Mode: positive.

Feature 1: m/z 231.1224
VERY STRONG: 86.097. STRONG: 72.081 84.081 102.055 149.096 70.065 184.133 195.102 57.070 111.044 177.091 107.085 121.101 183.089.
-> Losses from the precursor: 2 H2O to 195.102, 3 H2O to 177.091. Fragments with one fitting formula: 107.085 C8H11+, 86.097 C5H12N+, 84.081 C5H10N+, 72.081 C4H10N+, 70.065 C4H8N+, 57.070 C4H9+. Often a marker: 86.097 (leucine or isoleucine immonium), 84.081 (lysine or pipecolate immonium), 70.065 (proline immonium); isomers are possible. RT 85 s.

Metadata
Sample origin: Rattus norvegicus
MS platform: Q Exactive
Study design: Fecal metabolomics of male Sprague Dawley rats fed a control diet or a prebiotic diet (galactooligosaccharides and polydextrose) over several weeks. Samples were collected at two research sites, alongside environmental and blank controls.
This injection: material: feces
Study: ONR RatStudy
